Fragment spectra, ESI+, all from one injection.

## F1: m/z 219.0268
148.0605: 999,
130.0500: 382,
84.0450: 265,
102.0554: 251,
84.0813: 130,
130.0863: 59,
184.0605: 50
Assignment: Fragments with one fitting formula: 130.0500 C5H8NO3+, 102.0554 C4H8NO2+, 84.0450 C4H6NO+. No confident formula. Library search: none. Eluted at 0.9 min.

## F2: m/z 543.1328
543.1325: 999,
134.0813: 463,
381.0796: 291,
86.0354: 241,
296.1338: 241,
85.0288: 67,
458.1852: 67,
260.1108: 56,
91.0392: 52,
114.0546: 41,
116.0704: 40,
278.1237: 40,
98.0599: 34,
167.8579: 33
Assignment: Fragments with one fitting formula: 134.0813 C5H12NO3+, 98.0599 C5H8NO+, 91.0392 C3H7O3+, 85.0288 C4H5O2+. No confident formula. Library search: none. Eluted at 0.9 min.

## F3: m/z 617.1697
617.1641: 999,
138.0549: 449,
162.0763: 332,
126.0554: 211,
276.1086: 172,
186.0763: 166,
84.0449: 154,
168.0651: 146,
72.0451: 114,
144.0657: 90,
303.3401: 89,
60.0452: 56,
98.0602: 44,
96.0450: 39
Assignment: Fragments with one fitting formula: 162.0763 C6H12NO4+, 144.0657 C6H10NO3+, 126.0554 C6H8NO2+, 98.0602 C5H8NO+, 96.0450 C5H6NO+, 84.0449 C4H6NO+. No confident formula. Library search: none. Eluted at 0.9 min.

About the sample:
Sample origin: Nostoc punctiforme PCC 73102
Mass spectrometer: Q Exactive HF
Material: cell pellet
Setting: shaking flask culture
Extract: 80% methanol
Title: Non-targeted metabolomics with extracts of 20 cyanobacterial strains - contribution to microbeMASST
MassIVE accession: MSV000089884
